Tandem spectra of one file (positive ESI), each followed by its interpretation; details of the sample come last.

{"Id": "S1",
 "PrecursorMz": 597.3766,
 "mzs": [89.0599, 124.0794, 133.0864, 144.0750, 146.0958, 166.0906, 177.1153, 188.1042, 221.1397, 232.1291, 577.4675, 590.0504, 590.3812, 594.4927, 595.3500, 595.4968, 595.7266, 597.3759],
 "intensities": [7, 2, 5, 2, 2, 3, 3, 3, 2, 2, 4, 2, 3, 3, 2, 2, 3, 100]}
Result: Fragments with one fitting formula: 146.0958 C10H12N+, 89.0599 C4H9O2+. Commonly read as 89.0599 (polyethylene glycol unit), though other structures fit. No confident formula. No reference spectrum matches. Elutes at 7.8 min.

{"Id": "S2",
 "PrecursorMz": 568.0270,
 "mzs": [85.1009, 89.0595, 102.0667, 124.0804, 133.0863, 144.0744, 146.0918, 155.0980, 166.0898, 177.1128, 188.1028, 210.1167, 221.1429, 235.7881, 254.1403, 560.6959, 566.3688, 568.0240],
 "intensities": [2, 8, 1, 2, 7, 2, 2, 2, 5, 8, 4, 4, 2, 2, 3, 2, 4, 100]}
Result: Fragments with one fitting formula: 146.0918 C5H12N3O2+, 89.0595 C4H9O2+, 85.1009 C6H13+. Commonly read as 89.0595 (polyethylene glycol unit), though other structures fit. No confident formula. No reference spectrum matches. Elutes at 7.8 min.

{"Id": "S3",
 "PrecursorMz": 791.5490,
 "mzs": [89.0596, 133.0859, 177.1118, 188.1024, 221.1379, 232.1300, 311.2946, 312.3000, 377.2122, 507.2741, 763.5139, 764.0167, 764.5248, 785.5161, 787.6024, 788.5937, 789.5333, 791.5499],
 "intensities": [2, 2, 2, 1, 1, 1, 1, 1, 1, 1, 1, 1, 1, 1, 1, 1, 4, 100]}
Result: Best ion formula, uncertain: C40H80NaO13+. (p = 0.58). Elutes at 7.9 min.
Fragment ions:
791.5499 precursor
763.5139 C38H76NaO13+ (C2H4 lost)
311.2946 C20H39O2+
221.1379 C10H21O5+
89.0596 C4H9O2+

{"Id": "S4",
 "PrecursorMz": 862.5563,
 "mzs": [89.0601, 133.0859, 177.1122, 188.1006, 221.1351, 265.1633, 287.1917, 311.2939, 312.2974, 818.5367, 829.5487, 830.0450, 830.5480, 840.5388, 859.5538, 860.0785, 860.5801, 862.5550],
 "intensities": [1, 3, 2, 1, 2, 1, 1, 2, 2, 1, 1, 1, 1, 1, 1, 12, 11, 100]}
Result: Fragments with one fitting formula: 89.0601 C4H9O2+. No confident formula. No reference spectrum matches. Elutes at 7.8 min.

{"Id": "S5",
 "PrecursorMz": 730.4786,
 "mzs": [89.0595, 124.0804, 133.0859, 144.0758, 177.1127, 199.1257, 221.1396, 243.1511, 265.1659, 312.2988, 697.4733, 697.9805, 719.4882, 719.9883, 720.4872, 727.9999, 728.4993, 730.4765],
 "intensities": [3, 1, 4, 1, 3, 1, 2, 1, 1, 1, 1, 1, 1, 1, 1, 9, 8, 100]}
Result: Fragments with one fitting formula: 144.0758 C5H10N3O2+, 89.0595 C4H9O2+. Commonly read as 89.0595 (polyethylene glycol unit), though other structures fit. No confident formula. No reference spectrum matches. Elutes at 7.9 min.

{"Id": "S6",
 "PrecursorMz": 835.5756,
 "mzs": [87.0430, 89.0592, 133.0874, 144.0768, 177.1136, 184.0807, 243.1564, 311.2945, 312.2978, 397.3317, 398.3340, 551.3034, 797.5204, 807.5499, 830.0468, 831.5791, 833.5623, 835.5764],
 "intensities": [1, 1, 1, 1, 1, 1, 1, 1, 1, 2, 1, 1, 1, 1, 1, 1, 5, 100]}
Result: Best ion formula, uncertain: C42H84NaO14+. This ion alone may not settle the call. Elutes at 7.8 min.

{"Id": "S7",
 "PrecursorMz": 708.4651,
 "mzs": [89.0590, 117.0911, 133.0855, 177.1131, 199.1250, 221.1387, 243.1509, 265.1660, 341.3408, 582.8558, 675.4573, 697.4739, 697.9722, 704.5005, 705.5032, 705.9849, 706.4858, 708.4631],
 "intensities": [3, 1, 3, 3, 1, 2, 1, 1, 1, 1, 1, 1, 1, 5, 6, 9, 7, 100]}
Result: Fragments with one fitting formula: 117.0911 C6H13O2+, 89.0590 C4H9O2+. Commonly read as 89.0590 (polyethylene glycol unit), though other structures fit. No confident formula. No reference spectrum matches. Elutes at 7.9 min.

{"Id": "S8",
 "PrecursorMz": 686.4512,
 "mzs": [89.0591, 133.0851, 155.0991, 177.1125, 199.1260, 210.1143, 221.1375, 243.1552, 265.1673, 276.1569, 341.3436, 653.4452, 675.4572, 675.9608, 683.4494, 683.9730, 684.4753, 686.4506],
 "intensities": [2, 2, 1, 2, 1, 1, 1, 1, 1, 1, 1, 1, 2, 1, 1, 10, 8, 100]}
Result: Fragments with one fitting formula: 89.0591 C4H9O2+. Commonly read as 89.0591 (polyethylene glycol unit), though other structures fit. No confident formula. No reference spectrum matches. Elutes at 8.0 min.

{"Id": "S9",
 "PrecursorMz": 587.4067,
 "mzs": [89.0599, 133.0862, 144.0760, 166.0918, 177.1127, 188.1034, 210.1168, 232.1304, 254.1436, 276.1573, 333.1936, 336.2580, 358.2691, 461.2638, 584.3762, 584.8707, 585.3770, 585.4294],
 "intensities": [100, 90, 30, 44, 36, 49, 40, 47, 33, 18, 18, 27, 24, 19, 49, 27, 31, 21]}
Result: Fragments with one fitting formula: 144.0760 C5H10N3O2+, 89.0599 C4H9O2+. Commonly read as 89.0599 (polyethylene glycol unit), though other structures fit. No confident formula. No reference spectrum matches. Elutes at 8.0 min.

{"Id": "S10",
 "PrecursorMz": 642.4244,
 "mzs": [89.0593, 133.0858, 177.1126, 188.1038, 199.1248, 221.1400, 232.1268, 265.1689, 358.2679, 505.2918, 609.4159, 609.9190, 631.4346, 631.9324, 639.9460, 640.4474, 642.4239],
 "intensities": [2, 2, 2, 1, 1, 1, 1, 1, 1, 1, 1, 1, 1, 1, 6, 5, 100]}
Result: Fragments with one fitting formula: 89.0593 C4H9O2+. Commonly read as 89.0593 (polyethylene glycol unit), though other structures fit. No confident formula. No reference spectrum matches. Elutes at 8.0 min.

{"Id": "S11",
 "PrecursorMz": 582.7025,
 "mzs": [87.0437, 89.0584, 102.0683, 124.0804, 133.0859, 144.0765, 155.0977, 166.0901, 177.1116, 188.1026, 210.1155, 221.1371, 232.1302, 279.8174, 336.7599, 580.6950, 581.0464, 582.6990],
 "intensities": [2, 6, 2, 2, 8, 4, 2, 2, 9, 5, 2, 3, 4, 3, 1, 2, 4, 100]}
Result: Fragments with one fitting formula: 144.0765 C5H10N3O2+, 87.0437 C4H7O2+. No confident formula. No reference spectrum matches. Elutes at 7.8 min.

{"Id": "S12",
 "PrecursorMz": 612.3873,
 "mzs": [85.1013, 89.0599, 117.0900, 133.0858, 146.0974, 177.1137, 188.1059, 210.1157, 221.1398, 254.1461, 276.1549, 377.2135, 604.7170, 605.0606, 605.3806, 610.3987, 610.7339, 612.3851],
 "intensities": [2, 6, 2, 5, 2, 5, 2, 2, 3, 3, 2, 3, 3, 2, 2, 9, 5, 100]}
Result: Fragments with one fitting formula: 89.0599 C4H9O2+, 85.1013 C6H13+. Commonly read as 89.0599 (polyethylene glycol unit), though other structures fit. No confident formula. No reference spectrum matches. Elutes at 7.8 min.

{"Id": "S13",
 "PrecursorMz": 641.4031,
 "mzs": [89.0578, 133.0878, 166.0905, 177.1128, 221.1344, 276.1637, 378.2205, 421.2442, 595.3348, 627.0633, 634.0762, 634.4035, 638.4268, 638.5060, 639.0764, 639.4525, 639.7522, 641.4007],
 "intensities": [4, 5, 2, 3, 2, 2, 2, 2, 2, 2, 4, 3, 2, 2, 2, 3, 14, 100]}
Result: Best ion formula, uncertain: C36H58NaO8+. A better scan would help confirm this. Elutes at 7.8 min.

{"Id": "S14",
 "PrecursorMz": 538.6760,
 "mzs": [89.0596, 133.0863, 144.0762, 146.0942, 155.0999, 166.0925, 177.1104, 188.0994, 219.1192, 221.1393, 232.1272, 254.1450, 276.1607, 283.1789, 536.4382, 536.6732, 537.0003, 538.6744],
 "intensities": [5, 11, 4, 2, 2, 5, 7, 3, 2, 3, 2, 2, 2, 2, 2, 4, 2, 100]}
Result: Fragments with one fitting formula: 144.0762 C5H10N3O2+, 89.0596 C4H9O2+. Commonly read as 89.0596 (polyethylene glycol unit), though other structures fit. No confident formula. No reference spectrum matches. Elutes at 7.9 min.

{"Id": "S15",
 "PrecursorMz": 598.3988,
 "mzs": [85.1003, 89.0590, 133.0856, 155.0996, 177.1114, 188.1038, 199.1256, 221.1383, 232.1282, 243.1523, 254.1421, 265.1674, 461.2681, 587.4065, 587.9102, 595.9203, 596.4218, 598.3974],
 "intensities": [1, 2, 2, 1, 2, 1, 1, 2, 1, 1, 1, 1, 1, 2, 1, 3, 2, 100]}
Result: Fragments with one fitting formula: 89.0590 C4H9O2+, 85.1003 C6H13+. Commonly read as 89.0590 (polyethylene glycol unit), though other structures fit. No confident formula. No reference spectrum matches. Elutes at 8.0 min.

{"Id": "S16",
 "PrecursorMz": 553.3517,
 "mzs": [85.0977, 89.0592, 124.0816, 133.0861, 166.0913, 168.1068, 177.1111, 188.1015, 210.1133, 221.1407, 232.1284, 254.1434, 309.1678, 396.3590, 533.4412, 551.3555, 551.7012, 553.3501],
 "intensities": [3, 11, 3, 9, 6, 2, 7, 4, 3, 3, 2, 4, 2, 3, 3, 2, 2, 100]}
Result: Best ion formula, uncertain: C32H50NaO6+. A better scan would help confirm this. Elutes at 7.8 min.

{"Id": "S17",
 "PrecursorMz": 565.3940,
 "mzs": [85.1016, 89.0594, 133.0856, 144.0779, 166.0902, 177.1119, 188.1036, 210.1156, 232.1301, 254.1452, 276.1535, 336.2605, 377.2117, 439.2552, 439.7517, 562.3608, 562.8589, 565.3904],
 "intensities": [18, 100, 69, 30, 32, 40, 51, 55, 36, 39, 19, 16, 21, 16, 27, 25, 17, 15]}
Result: Fragments with one fitting formula: 89.0594 C4H9O2+, 85.1016 C6H13+. Commonly read as 89.0594 (polyethylene glycol unit), though other structures fit. No confident formula. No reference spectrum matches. Elutes at 8.0 min.

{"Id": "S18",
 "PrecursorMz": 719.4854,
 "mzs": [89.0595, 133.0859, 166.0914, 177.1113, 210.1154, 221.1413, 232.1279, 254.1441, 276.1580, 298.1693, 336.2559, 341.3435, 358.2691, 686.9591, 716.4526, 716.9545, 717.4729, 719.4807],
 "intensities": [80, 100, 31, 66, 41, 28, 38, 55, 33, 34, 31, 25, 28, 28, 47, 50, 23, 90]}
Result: Fragments with one fitting formula: 89.0595 C4H9O2+. Commonly read as 89.0595 (polyethylene glycol unit), though other structures fit. No confident formula. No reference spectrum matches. Elutes at 7.9 min.

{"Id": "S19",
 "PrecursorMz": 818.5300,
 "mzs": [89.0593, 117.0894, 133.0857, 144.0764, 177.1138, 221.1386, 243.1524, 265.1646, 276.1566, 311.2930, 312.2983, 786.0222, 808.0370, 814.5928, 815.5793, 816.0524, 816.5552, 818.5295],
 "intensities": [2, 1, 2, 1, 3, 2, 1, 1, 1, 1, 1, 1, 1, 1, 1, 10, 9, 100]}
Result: Best ion formula, uncertain: C46H77NO9P+. A better scan would help confirm this. Elutes at 7.9 min.

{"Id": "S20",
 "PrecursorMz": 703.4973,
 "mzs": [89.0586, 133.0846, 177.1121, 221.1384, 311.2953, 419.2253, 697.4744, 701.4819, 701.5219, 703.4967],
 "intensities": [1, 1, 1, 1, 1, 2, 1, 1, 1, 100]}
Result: C36H72NaO11+; most likely C36H72O11 as [M+Na]+. No structure assigned. A better scan would help confirm this. (p = 0.80). Elutes at 7.9 min.
Possible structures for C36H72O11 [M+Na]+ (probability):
35% CCCCCCCCCCCCCCCCCC(=O)OCCOCCOCCOCCOCCOCCOCCOCCOCCO
65% none of these
Fragment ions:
703.4967 precursor
419.2253 C18H36NaO9+
311.2953 C20H39O2+
221.1384 C10H21O5+
89.0586 C4H9O2+

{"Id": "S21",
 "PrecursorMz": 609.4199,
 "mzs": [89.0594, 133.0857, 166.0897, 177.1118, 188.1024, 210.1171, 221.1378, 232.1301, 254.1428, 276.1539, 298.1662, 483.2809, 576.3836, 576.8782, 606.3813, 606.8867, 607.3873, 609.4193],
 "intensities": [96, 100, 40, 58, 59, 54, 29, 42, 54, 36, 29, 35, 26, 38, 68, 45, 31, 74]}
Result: Fragments with one fitting formula: 89.0594 C4H9O2+. Commonly read as 89.0594 (polyethylene glycol unit), though other structures fit. No confident formula. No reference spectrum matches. Elutes at 8.0 min.

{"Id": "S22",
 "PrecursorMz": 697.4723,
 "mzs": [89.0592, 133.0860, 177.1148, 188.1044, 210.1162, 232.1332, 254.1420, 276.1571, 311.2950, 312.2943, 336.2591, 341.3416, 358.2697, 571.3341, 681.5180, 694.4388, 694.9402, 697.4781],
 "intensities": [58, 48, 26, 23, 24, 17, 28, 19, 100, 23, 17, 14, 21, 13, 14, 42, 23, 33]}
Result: Fragments with one fitting formula: 89.0592 C4H9O2+. Commonly read as 89.0592 (polyethylene glycol unit), though other structures fit. No confident formula. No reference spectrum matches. Elutes at 7.9 min.

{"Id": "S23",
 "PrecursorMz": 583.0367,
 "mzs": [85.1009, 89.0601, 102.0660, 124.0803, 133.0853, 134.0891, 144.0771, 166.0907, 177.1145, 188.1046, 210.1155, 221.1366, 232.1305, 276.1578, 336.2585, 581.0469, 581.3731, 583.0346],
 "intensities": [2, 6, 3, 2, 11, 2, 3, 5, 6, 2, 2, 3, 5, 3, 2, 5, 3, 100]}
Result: Fragments with one fitting formula: 102.0660 C3H8N3O+, 89.0601 C4H9O2+, 85.1009 C6H13+. Commonly read as 89.0601 (polyethylene glycol unit), though other structures fit. No confident formula. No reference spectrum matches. Elutes at 7.8 min.

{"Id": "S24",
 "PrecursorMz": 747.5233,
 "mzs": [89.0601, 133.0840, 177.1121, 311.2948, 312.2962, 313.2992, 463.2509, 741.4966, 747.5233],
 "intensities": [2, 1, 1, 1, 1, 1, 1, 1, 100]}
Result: Best ion formula, uncertain: C38H76NaO12+. (p = 0.57). Elutes at 7.9 min.
Possible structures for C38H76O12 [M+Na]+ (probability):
51% CCCCCCCCCCCCCCCCCC(=O)OCCOCCOCCOCCOCCOCCOCCOCCOCCOCCO
49% none of these
Fragment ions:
747.5233 precursor
463.2509 C20H40NaO10+
311.2948 C20H39O2+
89.0601 C4H9O2+

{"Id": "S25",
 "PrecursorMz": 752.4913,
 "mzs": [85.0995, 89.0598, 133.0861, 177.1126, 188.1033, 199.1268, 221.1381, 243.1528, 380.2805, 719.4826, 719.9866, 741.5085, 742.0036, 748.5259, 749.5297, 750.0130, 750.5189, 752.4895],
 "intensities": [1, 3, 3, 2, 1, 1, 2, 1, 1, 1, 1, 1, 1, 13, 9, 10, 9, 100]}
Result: Fragments with one fitting formula: 89.0598 C4H9O2+. Commonly read as 89.0598 (polyethylene glycol unit), though other structures fit. No confident formula. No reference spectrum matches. Elutes at 7.9 min.
